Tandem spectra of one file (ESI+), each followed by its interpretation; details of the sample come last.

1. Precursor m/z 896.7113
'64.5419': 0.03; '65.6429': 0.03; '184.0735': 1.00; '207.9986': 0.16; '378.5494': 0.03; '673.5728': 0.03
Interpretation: C52H99NO8P+; most likely C52H98NO8P as [M+H]+. No structure assigned. Class: Glycerophospholipids. Estimated probability 0.81.

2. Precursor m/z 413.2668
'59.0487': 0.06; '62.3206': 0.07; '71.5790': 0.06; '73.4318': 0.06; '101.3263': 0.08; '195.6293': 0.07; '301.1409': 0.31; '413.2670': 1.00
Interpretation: Tentatively Dioctyl Phthalate, CCCCCCCCOC(=O)c1ccccc1C(=O)OCCCCCCCC or a related isomer (C24H38O4, [M+Na]+). Class: Benzene and substituted derivatives. This scan alone may not settle the call. Estimated probability 0.69.
Ranked candidates for C24H38O4 [M+Na]+: Dioctyl Phthalate, CCCCCCCCOC(=O)c1ccccc1C(=O)OCCCCCCCC 43%; Diisooctyl phthalate, CC(C)CCCCCOC(=O)c1ccccc1C(=O)OCCCCCC(C)C 15%; CCCCCCC(C)OC(=O)c1ccccc1C(=O)OC(C)CCCCCC 5%; other 37%

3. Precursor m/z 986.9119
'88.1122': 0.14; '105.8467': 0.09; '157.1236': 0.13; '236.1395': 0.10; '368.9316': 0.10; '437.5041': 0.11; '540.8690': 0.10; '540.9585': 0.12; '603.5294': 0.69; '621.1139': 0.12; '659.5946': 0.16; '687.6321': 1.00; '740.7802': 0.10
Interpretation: Tentative composition C63H120NO6+. The call may need more than this one scan.

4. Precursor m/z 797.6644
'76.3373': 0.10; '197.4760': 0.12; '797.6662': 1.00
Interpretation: Tentative composition C49H90NaO6+. This scan alone may not settle the call.

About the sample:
Sample origin: Homo sapiens
MS platform: Thermo Q Exactive Orbitrap
Strain: LNCaP AI
Material: LNCaP AI cells
Method: positive polarity, reversed-phase C18
Extract: butanol-methanol (1:1)
Sample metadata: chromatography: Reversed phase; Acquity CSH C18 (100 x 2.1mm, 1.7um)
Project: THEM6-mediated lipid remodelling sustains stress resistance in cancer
